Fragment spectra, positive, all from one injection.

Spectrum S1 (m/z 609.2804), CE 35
174.102, 3
195.092, 16 [C13H11N2+]
224.149, 2
236.131, 8
363.341, 3
365.189, 14
366.261, 5
368.219, 8
369.264, 2
395.261, 23
397.182, 95
398.272, 22
404.118, 2
434.186, 3
436.234, 11 [C23H34NO7+]
437.235, 2
448.236, 100
449.257, 22
577.320, 21
578.379, 7
591.209, 2
592.220, 3
What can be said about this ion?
Tentatively Reserpine, COC(=O)C1C2CC3c4[nH]c5cc(OC)ccc5c4CCN3CC2CC(OC(=O)c2cc(OC)c(OC)c(OC)c2)C1OC (C33H40N2O9, [M+H]+). A better scan would help confirm this. Estimated probability 0.57. Elutes at 53.0 min.
Possible structures for C33H40N2O9 [M+H]+ (probability): Reserpine, COC(=O)C1C2CC3c4[nH]c5cc(OC)ccc5c4CCN3CC2CC(OC(=O)c2cc(OC)c(OC)c(OC)c2)C1OC: 0.57; Methoserpidine, COC(=O)C1C2CC3c4[nH]c5ccc(OC)cc5c4CCN3CC2CC(OC(=O)c2cc(OC)c(OC)c(OC)c2)C1OC: 0.06; something else: 0.37

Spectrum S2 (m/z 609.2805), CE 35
174.179, 3
192.093, 2
195.103, 18 [C11H15O3+]
224.157, 2
236.128, 8 [C13H18NO3+]
363.228, 2
365.275, 13
366.243, 4 [C24H32NO2+]
368.156, 8
369.234, 2
395.264, 26
396.449, 11
397.232, 81 [C20H33N2O6+]
398.260, 19
434.208, 2
436.149, 13
437.231, 3
448.258, 100
449.368, 18
577.333, 22
578.284, 6
591.297, 3
592.235, 4
Which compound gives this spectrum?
Tentatively Reserpine, COC(=O)C1C2CC3c4[nH]c5cc(OC)ccc5c4CCN3CC2CC(OC(=O)c2cc(OC)c(OC)c(OC)c2)C1OC (C33H40N2O9, [M+H]+). A better scan would help confirm this. Estimated probability 0.51. Elutes at 53.0 min.
Possible structures for C33H40N2O9 [M+H]+ (probability): Reserpine, COC(=O)C1C2CC3c4[nH]c5cc(OC)ccc5c4CCN3CC2CC(OC(=O)c2cc(OC)c(OC)c(OC)c2)C1OC: 0.51; Methoserpidine, COC(=O)C1C2CC3c4[nH]c5ccc(OC)cc5c4CCN3CC2CC(OC(=O)c2cc(OC)c(OC)c(OC)c2)C1OC: 0.12; something else: 0.37

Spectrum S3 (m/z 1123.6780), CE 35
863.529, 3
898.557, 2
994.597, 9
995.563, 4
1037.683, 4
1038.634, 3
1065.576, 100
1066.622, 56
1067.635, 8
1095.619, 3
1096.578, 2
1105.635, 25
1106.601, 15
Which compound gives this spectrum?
Tentative composition C60H92N8NaO11+. A better scan would help confirm this. Some main peaks are unassigned, so the spectrum may be mixed. Elutes at 53.0 min.

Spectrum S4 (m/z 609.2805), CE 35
174.039, 3
195.096, 16 [C6H15N2O5+]
224.131, 3
236.188, 7
336.243, 2
348.260, 3
363.303, 2
365.216, 13 [C17H33O8+]
366.191, 4 [C19H28NO6+]
368.131, 12 [C17H22NO8+]
369.141, 3
380.057, 2
395.261, 22
396.254, 7 [C25H34NO3+]
397.267, 93
398.273, 22
413.368, 2
434.211, 3
436.224, 11
437.150, 3
448.239, 100
449.312, 21
560.254, 2
577.288, 20
578.260, 8
579.433, 2
591.259, 2
592.298, 3
Annotation?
Tentatively Reserpine, COC(=O)C1C2CC3c4[nH]c5cc(OC)ccc5c4CCN3CC2CC(OC(=O)c2cc(OC)c(OC)c(OC)c2)C1OC (C33H40N2O9, [M+H]+). A better scan would help confirm this. Estimated probability 0.58. Elutes at 52.9 min.
Possible structures for C33H40N2O9 [M+H]+ (probability): Reserpine, COC(=O)C1C2CC3c4[nH]c5cc(OC)ccc5c4CCN3CC2CC(OC(=O)c2cc(OC)c(OC)c(OC)c2)C1OC: 0.58; Methoserpidine, COC(=O)C1C2CC3c4[nH]c5ccc(OC)cc5c4CCN3CC2CC(OC(=O)c2cc(OC)c(OC)c(OC)c2)C1OC: 0.06; something else: 0.36

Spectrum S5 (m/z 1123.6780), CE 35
863.475, 4
898.510, 2
994.559, 7
995.620, 4
1037.588, 4 [C56H82N6NaO11+ (loss of C4H10N2)]
1038.653, 3
1065.604, 100 [C56H82N8NaO11+ (loss of C4H10)]
1066.675, 65
1067.651, 9
1095.561, 4
1096.612, 2
1105.600, 24
1106.632, 16
1107.711, 4
Which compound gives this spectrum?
[M+Na]+ of C60H92N8O11; a weak lead is Aureobasidin A, CCC(C)C1NC(=O)C2CCCN2C(=O)C(Cc2ccccc2)N(C)C(=O)C(Cc2ccccc2)NC(=O)C(C(C)C)N(C)C(=O)C(C(C)CC)OC(=O)C(C(C)(C)O)N(C)C(=O)C(CC(C)C)NC(=O)C(C(C)C)N(C)C1=O or something close to it. A better scan would help confirm this. Estimated probability 0.67. Elutes at 53.0 min.
Possible structures for C60H92N8O11 [M+Na]+ (probability): Aureobasidin A, CCC(C)C1NC(=O)C2CCCN2C(=O)C(Cc2ccccc2)N(C)C(=O)C(Cc2ccccc2)NC(=O)C(C(C)C)N(C)C(=O)C(C(C)CC)OC(=O)C(C(C)(C)O)N(C)C(=O)C(CC(C)C)NC(=O)C(C(C)C)N(C)C1=O: 0.14; something else: 0.86

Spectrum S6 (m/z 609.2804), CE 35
174.089, 3
192.127, 3
195.098, 18 [C6H15N2O5+]
224.105, 3
236.156, 7
336.193, 3
363.281, 2
365.171, 12 [C18H25N2O6+]
366.247, 6
368.110, 11
369.343, 2
380.317, 2
395.235, 21
396.387, 7
397.293, 90 [C30H37+]
398.384, 22
434.273, 2
436.073, 12
437.310, 2
448.260, 100
449.241, 20
577.238, 21
578.292, 8
591.235, 4
592.277, 3
Annotation?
Tentatively Reserpine, COC(=O)C1C2CC3c4[nH]c5cc(OC)ccc5c4CCN3CC2CC(OC(=O)c2cc(OC)c(OC)c(OC)c2)C1OC (C33H40N2O9, [M+H]+). A better scan would help confirm this. Estimated probability 0.50. Elutes at 52.9 min.
Possible structures for C33H40N2O9 [M+H]+ (probability): Reserpine, COC(=O)C1C2CC3c4[nH]c5cc(OC)ccc5c4CCN3CC2CC(OC(=O)c2cc(OC)c(OC)c(OC)c2)C1OC: 0.50; Methoserpidine, COC(=O)C1C2CC3c4[nH]c5ccc(OC)cc5c4CCN3CC2CC(OC(=O)c2cc(OC)c(OC)c(OC)c2)C1OC: 0.18; something else: 0.32

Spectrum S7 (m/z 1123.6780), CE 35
863.486, 3
948.559, 2
994.555, 8
995.534, 4
1037.661, 4
1038.558, 2
1065.604, 100 [C56H82N8NaO11+ (loss of C4H10)]
1066.606, 57
1067.719, 8
1095.565, 3
1105.645, 24
1106.642, 14
1107.651, 2
Best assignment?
[M+Na]+ of C60H92N8O11; a weak lead is Aureobasidin A, CCC(C)C1NC(=O)C2CCCN2C(=O)C(Cc2ccccc2)N(C)C(=O)C(Cc2ccccc2)NC(=O)C(C(C)C)N(C)C(=O)C(C(C)CC)OC(=O)C(C(C)(C)O)N(C)C(=O)C(CC(C)C)NC(=O)C(C(C)C)N(C)C1=O or something close to it. A better scan would help confirm this. Estimated probability 0.67. Elutes at 53.0 min.
Possible structures for C60H92N8O11 [M+Na]+ (probability): Aureobasidin A, CCC(C)C1NC(=O)C2CCCN2C(=O)C(Cc2ccccc2)N(C)C(=O)C(Cc2ccccc2)NC(=O)C(C(C)C)N(C)C(=O)C(C(C)CC)OC(=O)C(C(C)(C)O)N(C)C(=O)C(CC(C)C)NC(=O)C(C(C)C)N(C)C1=O: 0.14; something else: 0.86

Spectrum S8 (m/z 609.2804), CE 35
174.145, 3
195.077, 17 [C9H11N2O3+]
224.145, 2
236.137, 8
336.251, 3
348.377, 2
363.338, 3
365.174, 14 [C23H25O4+]
366.320, 4
368.214, 10
395.215, 25
396.470, 11
397.304, 89
398.380, 18
434.255, 2
436.211, 12 [C26H30NO5+]
437.281, 3
448.240, 100
449.235, 20
577.256, 21 [C32H37N2O8+ (loss of CH4O)]
578.396, 5
591.253, 3
592.242, 3
What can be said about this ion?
Tentatively Reserpine, COC(=O)C1C2CC3c4[nH]c5cc(OC)ccc5c4CCN3CC2CC(OC(=O)c2cc(OC)c(OC)c(OC)c2)C1OC (C33H40N2O9, [M+H]+). A better scan would help confirm this. Estimated probability 0.57. Elutes at 53.0 min.
Possible structures for C33H40N2O9 [M+H]+ (probability): Reserpine, COC(=O)C1C2CC3c4[nH]c5cc(OC)ccc5c4CCN3CC2CC(OC(=O)c2cc(OC)c(OC)c(OC)c2)C1OC: 0.57; Methoserpidine, COC(=O)C1C2CC3c4[nH]c5ccc(OC)cc5c4CCN3CC2CC(OC(=O)c2cc(OC)c(OC)c(OC)c2)C1OC: 0.06; something else: 0.37

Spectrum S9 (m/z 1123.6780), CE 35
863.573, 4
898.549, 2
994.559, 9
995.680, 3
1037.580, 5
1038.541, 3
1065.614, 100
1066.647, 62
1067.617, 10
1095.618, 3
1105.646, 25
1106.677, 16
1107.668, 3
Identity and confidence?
Likely formula C60H92N8O11 ([M+Na]+, ion C60H92N8NaO11+). A better scan would help confirm this. Estimated probability 0.81. Elutes at 52.9 min.
Possible structures for C60H92N8O11 [M+Na]+ (probability): Aureobasidin A, CCC(C)C1NC(=O)C2CCCN2C(=O)C(Cc2ccccc2)N(C)C(=O)C(Cc2ccccc2)NC(=O)C(C(C)C)N(C)C(=O)C(C(C)CC)OC(=O)C(C(C)(C)O)N(C)C(=O)C(CC(C)C)NC(=O)C(C(C)C)N(C)C1=O: 0.29; something else: 0.71

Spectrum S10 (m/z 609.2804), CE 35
174.191, 3
195.056, 15 [C12H7N2O+]
195.987, 2
224.107, 3
236.190, 8
336.242, 2
348.220, 2
363.285, 3
365.184, 16
366.267, 6
368.231, 11
395.191, 22
396.424, 11
397.260, 91
398.244, 20
434.289, 3
436.152, 14
437.191, 3
448.199, 100
449.235, 23
547.239, 2
577.231, 22
578.332, 8
591.242, 2
592.206, 3
What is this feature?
Tentatively Reserpine, COC(=O)C1C2CC3c4[nH]c5cc(OC)ccc5c4CCN3CC2CC(OC(=O)c2cc(OC)c(OC)c(OC)c2)C1OC (C33H40N2O9, [M+H]+). Estimated probability 0.62. Elutes at 52.9 min.
Possible structures for C33H40N2O9 [M+H]+ (probability): Reserpine, COC(=O)C1C2CC3c4[nH]c5cc(OC)ccc5c4CCN3CC2CC(OC(=O)c2cc(OC)c(OC)c(OC)c2)C1OC: 0.62; Methoserpidine, COC(=O)C1C2CC3c4[nH]c5ccc(OC)cc5c4CCN3CC2CC(OC(=O)c2cc(OC)c(OC)c(OC)c2)C1OC: 0.08; something else: 0.30

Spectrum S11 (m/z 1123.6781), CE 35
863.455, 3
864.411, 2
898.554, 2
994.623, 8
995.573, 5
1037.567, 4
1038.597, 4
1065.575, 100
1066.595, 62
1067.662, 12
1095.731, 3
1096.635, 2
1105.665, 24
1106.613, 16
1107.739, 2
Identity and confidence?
Tentative composition C60H92N8NaO11+. A better scan would help confirm this. Some main peaks are unassigned, so the spectrum may be mixed. Elutes at 53.0 min.

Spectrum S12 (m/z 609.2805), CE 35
174.133, 2
192.201, 3
195.149, 18 [C11H19N2O+]
224.211, 2
236.075, 8 [C8H14NO7+]
365.226, 13
366.289, 5
368.219, 12
380.235, 3
395.293, 20
397.165, 98 [C23H25O6+]
398.300, 23
413.249, 2
434.206, 2
436.156, 12 [C21H26NO9+]
448.265, 100
449.268, 21
547.432, 4
560.387, 2
577.288, 19
578.242, 6 [C32H36NO9+ (loss of CH5N)]
579.221, 3
591.209, 4
592.248, 3
Identity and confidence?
Tentatively Reserpine, COC(=O)C1C2CC3c4[nH]c5cc(OC)ccc5c4CCN3CC2CC(OC(=O)c2cc(OC)c(OC)c(OC)c2)C1OC (C33H40N2O9, [M+H]+). A better scan would help confirm this. Estimated probability 0.58. Elutes at 52.8 min.
Possible structures for C33H40N2O9 [M+H]+ (probability): Reserpine, COC(=O)C1C2CC3c4[nH]c5cc(OC)ccc5c4CCN3CC2CC(OC(=O)c2cc(OC)c(OC)c(OC)c2)C1OC: 0.58; Methoserpidine, COC(=O)C1C2CC3c4[nH]c5ccc(OC)cc5c4CCN3CC2CC(OC(=O)c2cc(OC)c(OC)c(OC)c2)C1OC: 0.06; something else: 0.36

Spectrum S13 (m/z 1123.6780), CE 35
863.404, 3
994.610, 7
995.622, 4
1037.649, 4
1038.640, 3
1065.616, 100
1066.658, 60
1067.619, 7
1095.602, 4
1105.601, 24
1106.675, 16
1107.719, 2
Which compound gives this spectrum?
Likely formula C60H92N8O11 ([M+Na]+, ion C60H92N8NaO11+). A better scan would help confirm this. Estimated probability 0.81. Elutes at 52.9 min.
Possible structures for C60H92N8O11 [M+Na]+ (probability): Aureobasidin A, CCC(C)C1NC(=O)C2CCCN2C(=O)C(Cc2ccccc2)N(C)C(=O)C(Cc2ccccc2)NC(=O)C(C(C)C)N(C)C(=O)C(C(C)CC)OC(=O)C(C(C)(C)O)N(C)C(=O)C(CC(C)C)NC(=O)C(C(C)C)N(C)C1=O: 0.29; something else: 0.71

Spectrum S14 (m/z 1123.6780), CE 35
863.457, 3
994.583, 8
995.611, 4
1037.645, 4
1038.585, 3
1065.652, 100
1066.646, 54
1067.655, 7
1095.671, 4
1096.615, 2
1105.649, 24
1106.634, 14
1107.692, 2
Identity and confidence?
Tentative composition C60H92N8NaO11+. Elutes at 53.0 min.

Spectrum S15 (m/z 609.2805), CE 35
174.188, 3
192.060, 2
195.181, 18
224.278, 3
236.164, 8 [C14H22NO2+]
336.289, 2
348.222, 2
363.237, 3
365.222, 14 [C23H29N2O2+]
366.301, 4
368.202, 10 [C26H26NO+]
369.233, 2
395.205, 25
397.174, 100 [C22H25N2O5+]
398.227, 20
434.200, 3
436.170, 14
437.315, 3
448.218, 100
449.260, 23 [C31H33N2O+]
577.226, 23
578.336, 8
579.299, 2
591.408, 4
592.356, 3
What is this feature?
Likely Reserpine, COC(=O)C1C2CC3c4[nH]c5cc(OC)ccc5c4CCN3CC2CC(OC(=O)c2cc(OC)c(OC)c(OC)c2)C1OC or a close isomer (C33H40N2O9, [M+H]+). A better scan would help confirm this. Estimated probability 0.77. Elutes at 52.9 min.
Possible structures for C33H40N2O9 [M+H]+ (probability): Reserpine, COC(=O)C1C2CC3c4[nH]c5cc(OC)ccc5c4CCN3CC2CC(OC(=O)c2cc(OC)c(OC)c(OC)c2)C1OC: 0.40; Methoserpidine, COC(=O)C1C2CC3c4[nH]c5ccc(OC)cc5c4CCN3CC2CC(OC(=O)c2cc(OC)c(OC)c(OC)c2)C1OC: 0.12; something else: 0.48

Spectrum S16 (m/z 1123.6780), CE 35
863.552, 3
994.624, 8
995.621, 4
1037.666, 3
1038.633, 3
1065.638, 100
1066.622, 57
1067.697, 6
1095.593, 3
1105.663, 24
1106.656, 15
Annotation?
Tentative composition C60H92N8NaO11+. A better scan would help confirm this. Elutes at 52.8 min.

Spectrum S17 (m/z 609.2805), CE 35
174.093, 4
192.167, 2
195.078, 16 [C9H11N2O3+]
224.118, 3
236.106, 7 [C16H14NO+]
363.205, 2
365.315, 13
366.268, 4
368.211, 11
380.308, 3
395.249, 21 [C28H31N2+]
397.247, 91 [C24H33N2O3+]
398.260, 22
413.464, 2
434.229, 2
436.198, 12 [C22H30NO8+]
437.322, 3
448.238, 100
449.265, 25
547.344, 4
577.317, 26
578.308, 8
579.323, 4
591.309, 2
592.244, 3
Best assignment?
Tentatively Reserpine, COC(=O)C1C2CC3c4[nH]c5cc(OC)ccc5c4CCN3CC2CC(OC(=O)c2cc(OC)c(OC)c(OC)c2)C1OC (C33H40N2O9, [M+H]+). A better scan would help confirm this. Estimated probability 0.50. Elutes at 52.8 min.
Possible structures for C33H40N2O9 [M+H]+ (probability): Reserpine, COC(=O)C1C2CC3c4[nH]c5cc(OC)ccc5c4CCN3CC2CC(OC(=O)c2cc(OC)c(OC)c(OC)c2)C1OC: 0.50; Methoserpidine, COC(=O)C1C2CC3c4[nH]c5ccc(OC)cc5c4CCN3CC2CC(OC(=O)c2cc(OC)c(OC)c(OC)c2)C1OC: 0.12; something else: 0.38

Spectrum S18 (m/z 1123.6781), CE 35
863.535, 3
994.592, 7
995.632, 5
1037.607, 3
1038.636, 3
1065.620, 100 [C58H86N6NaO11+ (loss of C2H6N2)]
1066.645, 60 [C59H89N5NaO11+ (loss of CH3N3)]
1067.633, 7
1095.693, 3
1096.656, 2
1105.669, 24 [C60H90N8NaO10+ (loss of H2O)]
1106.653, 16 [C60H89N7NaO11+ (loss of NH3)]
Identity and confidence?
Likely formula C60H92N8O11 ([M+Na]+, ion C60H92N8NaO11+). A better scan would help confirm this. Estimated probability 0.81. Elutes at 52.9 min.
Possible structures for C60H92N8O11 [M+Na]+ (probability): Aureobasidin A, CCC(C)C1NC(=O)C2CCCN2C(=O)C(Cc2ccccc2)N(C)C(=O)C(Cc2ccccc2)NC(=O)C(C(C)C)N(C)C(=O)C(C(C)CC)OC(=O)C(C(C)(C)O)N(C)C(=O)C(CC(C)C)NC(=O)C(C(C)C)N(C)C1=O: 0.29; something else: 0.71

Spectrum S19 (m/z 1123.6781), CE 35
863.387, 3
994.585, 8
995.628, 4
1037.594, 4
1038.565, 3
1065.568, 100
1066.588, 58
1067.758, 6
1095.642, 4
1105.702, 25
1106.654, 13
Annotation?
Tentative composition C60H92N8NaO11+. A better scan would help confirm this. Some main peaks are unassigned, so the spectrum may be mixed. Elutes at 52.8 min.

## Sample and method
Species named by the depositors: Cucurbita maxima
Mass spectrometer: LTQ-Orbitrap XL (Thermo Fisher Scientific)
Run details: isolate: KDRI2022_SE67_CM0001; tissue: fruit; organism: Cucurbita maxima; treatment: raw
Dataset: LC-MS analysis of boiled squash
Accession: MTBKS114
